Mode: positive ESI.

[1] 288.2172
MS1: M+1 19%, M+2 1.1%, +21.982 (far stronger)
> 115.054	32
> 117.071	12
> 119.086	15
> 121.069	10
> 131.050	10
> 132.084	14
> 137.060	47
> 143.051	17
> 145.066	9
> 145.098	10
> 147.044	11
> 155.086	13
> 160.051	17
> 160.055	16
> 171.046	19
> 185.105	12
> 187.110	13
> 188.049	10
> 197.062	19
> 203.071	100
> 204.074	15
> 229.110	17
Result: Best ion formula, uncertain: C15H30NO4+. This scan alone may not settle the call. Much of the strong signal is not assigned to this ion. RT 6.1 min. Collision energy 15.

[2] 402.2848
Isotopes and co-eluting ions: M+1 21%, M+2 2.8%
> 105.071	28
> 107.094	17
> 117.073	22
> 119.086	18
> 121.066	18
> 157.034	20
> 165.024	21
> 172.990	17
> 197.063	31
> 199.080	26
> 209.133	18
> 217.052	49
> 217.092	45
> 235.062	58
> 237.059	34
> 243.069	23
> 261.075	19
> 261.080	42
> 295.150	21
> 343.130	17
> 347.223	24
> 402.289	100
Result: Small ions: 119.086 C9H11+. RT 6.1 min. Collision energy 15.

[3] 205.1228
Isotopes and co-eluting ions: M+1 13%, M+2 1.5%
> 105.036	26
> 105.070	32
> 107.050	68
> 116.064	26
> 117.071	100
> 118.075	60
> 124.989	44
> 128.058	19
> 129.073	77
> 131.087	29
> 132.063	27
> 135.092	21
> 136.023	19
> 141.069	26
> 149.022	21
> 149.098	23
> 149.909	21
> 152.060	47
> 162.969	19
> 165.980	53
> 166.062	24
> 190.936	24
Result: Best ion formula, uncertain: C13H17O2+. Much of the strong signal is not assigned to this ion. RT 6.2 min. Collision energy 15.

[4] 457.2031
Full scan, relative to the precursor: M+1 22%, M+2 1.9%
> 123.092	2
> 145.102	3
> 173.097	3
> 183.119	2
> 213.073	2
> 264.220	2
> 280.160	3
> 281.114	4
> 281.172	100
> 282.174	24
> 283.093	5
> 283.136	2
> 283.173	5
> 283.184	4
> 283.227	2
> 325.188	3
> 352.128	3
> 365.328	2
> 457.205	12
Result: Reads as metal adduct ion. Estimated probability 0.64. RT 6.3 min. Collision energy 15.

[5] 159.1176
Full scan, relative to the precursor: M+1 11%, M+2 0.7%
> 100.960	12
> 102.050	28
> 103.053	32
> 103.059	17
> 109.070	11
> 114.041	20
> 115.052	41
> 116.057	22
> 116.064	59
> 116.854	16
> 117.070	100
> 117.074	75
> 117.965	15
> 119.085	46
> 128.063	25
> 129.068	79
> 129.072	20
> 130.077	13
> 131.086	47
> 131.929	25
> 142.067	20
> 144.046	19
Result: Ion formula C12H15+; adduct and structure open. This scan alone may not settle the call. Much of the strong signal is not assigned to this ion. RT 6.2 min. Collision energy 15.

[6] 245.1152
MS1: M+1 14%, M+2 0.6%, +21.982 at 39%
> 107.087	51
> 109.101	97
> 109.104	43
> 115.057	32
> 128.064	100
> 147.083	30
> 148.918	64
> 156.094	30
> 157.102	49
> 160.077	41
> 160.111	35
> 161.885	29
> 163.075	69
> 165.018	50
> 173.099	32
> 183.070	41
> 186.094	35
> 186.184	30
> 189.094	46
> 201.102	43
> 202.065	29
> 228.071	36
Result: Best ion formula, uncertain: C13H18NaO3+. Another ion of the same compound would help confirm this. Much of the strong signal is not assigned to this ion. RT 6.2 min. Collision energy 15.

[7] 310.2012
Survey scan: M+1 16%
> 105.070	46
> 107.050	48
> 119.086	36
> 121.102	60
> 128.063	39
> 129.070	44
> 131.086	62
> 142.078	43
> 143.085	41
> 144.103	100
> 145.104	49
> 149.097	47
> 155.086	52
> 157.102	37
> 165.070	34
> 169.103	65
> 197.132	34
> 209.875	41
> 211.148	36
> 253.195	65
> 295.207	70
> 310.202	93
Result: Best ion formula, uncertain: C17H28NO4+. Estimated probability 0.75. RT 6.3 min. Collision energy 15.
Assigned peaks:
- 310.202 = precursor
- 211.148 = C16H19+ (loss of CH9NO4)
- 197.132 = C15H17+
- 165.070 = C13H9+
- 157.102 = C12H13+
- 155.086 = C12H11+
- 149.097 = C10H13O+
- 144.103 = C7H14NO2+
- 143.085 = C11H11+
- 131.086 = C10H11+
- 129.070 = C10H9+
- 121.102 = C9H13+
- 119.086 = C9H11+
- 107.050 = C7H7O+
- 105.070 = C8H9+

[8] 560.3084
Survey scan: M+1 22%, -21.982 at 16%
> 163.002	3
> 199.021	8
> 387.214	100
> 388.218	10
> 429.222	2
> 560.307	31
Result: Ion formula C27H46NO11+; adduct and structure open. Another ion of the same compound would help confirm this. Much of the strong signal is not assigned to this ion. RT 6.1 min. Collision energy 15.

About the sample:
MS platform: Waters SYNAPT G2-S
